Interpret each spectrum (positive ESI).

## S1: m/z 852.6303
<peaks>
133.085 / 27
173.154 / 17 [C10H21O2+]
177.111 / 21
231.199 / 21
239.161 / 17
265.165 / 18 [C12H25O6+]
366.406 / 16 [C25H52N+]
396.416 / 35 [C26H54NO+]
397.421 / 20
414.431 / 100 [C26H56NO2+]
415.431 / 31 [C30H55+]
848.660 / 97
849.599 / 18
849.667 / 23
</peaks>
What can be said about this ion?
Ion formula probably C50H87NNaO8+. Another ion of the same compound would help confirm this. (p = 0.57). Retention time: 7.5 min.

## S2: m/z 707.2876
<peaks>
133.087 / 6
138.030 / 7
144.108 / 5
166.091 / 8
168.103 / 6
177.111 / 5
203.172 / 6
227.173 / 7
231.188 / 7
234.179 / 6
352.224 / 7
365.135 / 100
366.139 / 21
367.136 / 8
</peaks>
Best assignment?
Ion formula probably C40H44NaO10+. Another ion of the same compound would help confirm this. (p = 0.57). Retention time: 5.9 min.

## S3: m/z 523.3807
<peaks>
99.080 / 7 [C6H11O+]
100.091 / 8
115.076 / 13 [C6H11O2+]
117.092 / 11 [C6H13O2+]
149.137 / 7
157.121 / 100 [C9H17O2+]
158.124 / 20
175.132 / 18 [C9H19O3+]
215.164 / 28 [C12H23O3+]
216.169 / 11
233.169 / 13
311.296 / 8 [C20H39O2+]
412.101 / 7
523.387 / 12 [C27H55O9+ (precursor)]
</peaks>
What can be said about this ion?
Ion C27H55O9+, likely [M+H]+ of C27H54O9; structure open. Class: Organooxygen compounds. (p = 0.89). Retention time: 5.7 min.
Structure candidates for C27H54O9 [M+H]+, most likely first: C=CCOCC(C)OCC(C)OCC(C)OCC(C)OCC(C)OCC(C)OCC(C)OCC(C)O (in silico), p=14%; C=CCOC(C)COC(C)COC(C)COC(C)COC(C)COC(C)COC(C)COC(C)CO (in silico), p=4%; other, p=82%

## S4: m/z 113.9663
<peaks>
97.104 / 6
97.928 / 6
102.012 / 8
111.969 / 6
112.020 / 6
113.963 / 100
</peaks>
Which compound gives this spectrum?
Likely inorganic or metal-containing ion. A better scan would help confirm this. (p = 0.62). Retention time: 10.0 min.

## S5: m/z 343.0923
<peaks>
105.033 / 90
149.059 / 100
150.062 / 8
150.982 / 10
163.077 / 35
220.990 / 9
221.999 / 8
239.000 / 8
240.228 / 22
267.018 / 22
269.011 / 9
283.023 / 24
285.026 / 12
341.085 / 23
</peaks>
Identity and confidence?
Reads as calcium adduct ion (CaC14H23O5S+). (p = 0.53). Retention time: 5.4 min.

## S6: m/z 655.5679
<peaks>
117.091 / 15 [C6H13O2+]
175.135 / 17
337.274 / 51
338.274 / 14
339.288 / 100 [C21H39O3+]
340.294 / 22
357.295 / 14 [C21H41O4+]
601.520 / 82 [C38H69N2O3+ loss of 3 H2O]
602.521 / 32
603.526 / 15
619.531 / 40 [C38H71N2O4+ loss of 2 H2O]
620.530 / 16
621.535 / 13
638.544 / 14
</peaks>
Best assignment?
Ion formula probably C38H75N2O6+. This spectrum alone may not be enough to confirm it. (p = 0.52). Retention time: 8.6 min.

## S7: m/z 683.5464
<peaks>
117.090 / 32 [C6H13O2+]
133.086 / 79
134.088 / 23
161.127 / 26
175.130 / 25
177.112 / 100
221.137 / 53
265.165 / 26 [C12H25O6+]
309.192 / 30 [C14H29O7+]
313.308 / 91 [C20H41O2+]
314.316 / 28
357.337 / 57 [C22H45O3+]
397.239 / 23
459.283 / 29
</peaks>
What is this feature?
Ion formula probably C40H75O8+. (p = 0.54). Retention time: 7.9 min.

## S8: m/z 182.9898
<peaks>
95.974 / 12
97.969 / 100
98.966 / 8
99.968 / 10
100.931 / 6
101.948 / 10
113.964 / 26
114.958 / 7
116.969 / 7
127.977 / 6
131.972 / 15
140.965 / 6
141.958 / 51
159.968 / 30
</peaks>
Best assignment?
Likely inorganic or metal-containing ion. (p = 0.80). Retention time: 10.0 min.

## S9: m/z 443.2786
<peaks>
126.972 / 8
133.086 / 12 [C6H13O3+]
133.106 / 7
177.112 / 8 [C8H17O4+]
195.120 / 35 [C8H19O5+]
196.122 / 15
223.206 / 8 [C15H27O+]
257.247 / 15 [C16H33O2+]
258.246 / 12
319.276 / 9
363.309 / 100 [C20H43O5+ loss of HPO3]
364.312 / 42
419.683 / 9
441.379 / 10
</peaks>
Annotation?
[M+H]+ of C20H43O8P; a weak lead is CCCCCCCCCCCCOCCOCCOCCOCCOP(=O)(O)O or something close to it. A better scan would help confirm this. (p = 0.62). Retention time: 6.3 min.
Structure candidates for C20H43O8P [M+H]+, most likely first: CCCCCCCCCCCCOCCOCCOCCOCCOP(=O)(O)O, p=62%; other, p=38%

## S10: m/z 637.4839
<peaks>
133.086 / 16
177.111 / 12
221.143 / 8
231.203 / 5
333.186 / 5
524.362 / 6
554.463 / 24
555.471 / 9
559.417 / 100 [C31H59O8+ loss of C3H10O2]
560.418 / 26
628.959 / 6
629.455 / 10
635.429 / 5
635.487 / 5
</peaks>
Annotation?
Ion formula probably C34H69O10+. Another ion of the same compound would help confirm this. (p = 0.50). Retention time: 8.2 min.

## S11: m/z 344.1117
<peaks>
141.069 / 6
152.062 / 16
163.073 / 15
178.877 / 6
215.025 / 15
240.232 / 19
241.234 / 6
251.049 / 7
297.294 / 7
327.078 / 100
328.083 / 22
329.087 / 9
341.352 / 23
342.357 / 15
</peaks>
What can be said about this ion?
Reads as calcium adduct ion (CaC14H24O7+). (p = 0.60). Retention time: 5.8 min.

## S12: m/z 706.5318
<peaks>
121.067 / 7
125.000 / 11 [C2H6O4P+]
173.157 / 9
175.131 / 6 [C9H19O3+]
184.073 / 100
185.076 / 10
233.172 / 6 [C12H25O4+]
233.206 / 6
245.147 / 8
702.569 / 9
703.341 / 7
703.573 / 53
704.576 / 20
705.000 / 6
</peaks>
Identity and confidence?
Likely the lipid PC 30:0 (C38H76NO8P, [M+H]+). (p = 0.75). Retention time: 7.9 min.

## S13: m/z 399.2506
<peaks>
124.995 / 8
133.086 / 14 [C6H13O3+]
145.980 / 7
151.096 / 100 [C6H15O4+]
213.220 / 10 [C14H29O+]
219.125 / 7
229.201 / 8
257.247 / 10 [C16H33O2+]
258.252 / 7
319.283 / 98 [C18H39O4+ loss of HPO3]
320.287 / 16
327.247 / 7
375.938 / 8
397.333 / 10
</peaks>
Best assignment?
Ion C18H40O7P+, likely [M+H]+ of C18H39O7P; structure open. A better scan would help confirm this. (p = 0.71). Retention time: 6.3 min.

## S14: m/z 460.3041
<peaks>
121.065 / 6 [C8H9O+]
156.082 / 6 [C11H10N+]
168.100 / 7 [C9H14NO2+]
177.111 / 7 [C8H17O4+]
195.121 / 23 [C8H19O5+]
212.960 / 7
264.248 / 6
315.177 / 12
363.309 / 100 [C20H43O5+ loss of H4NO3P]
364.313 / 43
365.312 / 19
370.164 / 7
387.239 / 7
441.320 / 9
</peaks>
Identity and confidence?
Ion formula probably C20H47NO8P+. Another ion of the same compound would help confirm this. (p = 0.88). Retention time: 6.3 min.

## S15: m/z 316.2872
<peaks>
111.118 / 7 [C8H15+]
123.111 / 4
125.059 / 5 [C7H9O2+]
149.060 / 10
221.235 / 5
250.250 / 6 [C17H32N+ loss of CH6O3]
275.136 / 4
279.184 / 4
280.264 / 31 [C18H34NO+ loss of 2 H2O]
281.268 / 8
298.273 / 23 [C18H36NO2+ loss of H2O]
299.268 / 8
300.285 / 4
316.283 / 100 [C18H38NO3+ (precursor)]
</peaks>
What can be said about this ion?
Ion formula probably C18H38NO3+. (p = 0.60). Retention time: 4.9 min.

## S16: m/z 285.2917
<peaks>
93.070 / 4 [C7H9+]
103.076 / 3
106.083 / 3
111.117 / 3 [C8H15+]
117.094 / 4
153.128 / 3 [C10H17O+]
191.175 / 3
201.186 / 3
229.216 / 3
235.080 / 3
240.230 / 47 [C15H30NO+ loss of C2H7N]
241.234 / 5
283.275 / 3
285.288 / 100 [C17H37N2O+ (precursor)]
</peaks>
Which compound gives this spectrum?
Ion formula probably C17H37N2O+. A better scan would help confirm this. (p = 0.69). Retention time: 4.6 min.
Structure candidates for C17H36N2O [M+H]+, most likely first: N-[2-(dimethylamino)ethyl]tridecanamide, CCCCCCCCCCCCC(=O)NCCN(C)C, p=9%; N-[3-(Dimethylamino)propyl]dodecanamide, CCCCCCCCCCCC(=O)NCCCN(C)C, p=8%; N-[3-(ethylamino)propyl]dodecanamide, CCCCCCCCCCCC(=O)NCCCNCC, p=4%; other, p=79%

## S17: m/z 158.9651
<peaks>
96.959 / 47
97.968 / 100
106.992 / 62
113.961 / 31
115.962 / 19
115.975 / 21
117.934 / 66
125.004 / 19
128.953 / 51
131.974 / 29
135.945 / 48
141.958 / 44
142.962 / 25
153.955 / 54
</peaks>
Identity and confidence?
Likely inorganic or metal-containing ion. (p = 0.80). Retention time: 10.0 min.

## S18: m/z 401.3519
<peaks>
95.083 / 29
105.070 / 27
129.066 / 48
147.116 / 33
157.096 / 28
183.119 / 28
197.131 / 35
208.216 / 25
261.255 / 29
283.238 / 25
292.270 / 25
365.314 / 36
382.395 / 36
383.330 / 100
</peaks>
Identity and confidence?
Ion formula probably C26H45N2O+. Another ion of the same compound would help confirm this. Retention time: 8.1 min.

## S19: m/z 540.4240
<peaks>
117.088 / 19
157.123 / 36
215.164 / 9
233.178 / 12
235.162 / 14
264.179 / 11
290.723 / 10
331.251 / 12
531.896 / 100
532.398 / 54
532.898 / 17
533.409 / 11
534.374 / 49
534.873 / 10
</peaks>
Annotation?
Ion formula probably C29H59NNaO6+. Another ion of the same compound would help confirm this. Retention time: 7.9 min.

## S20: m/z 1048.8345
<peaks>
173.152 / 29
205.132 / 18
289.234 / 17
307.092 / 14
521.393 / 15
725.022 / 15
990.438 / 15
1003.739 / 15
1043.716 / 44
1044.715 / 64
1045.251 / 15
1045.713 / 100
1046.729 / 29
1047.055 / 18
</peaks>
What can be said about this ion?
Ion formula probably C67H111NNaO6+. Another ion of the same compound would help confirm this. Retention time: 8.3 min.

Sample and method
Species: Homo sapiens
Acquired on: maXis
Sample metadata: material: skin swab
Project: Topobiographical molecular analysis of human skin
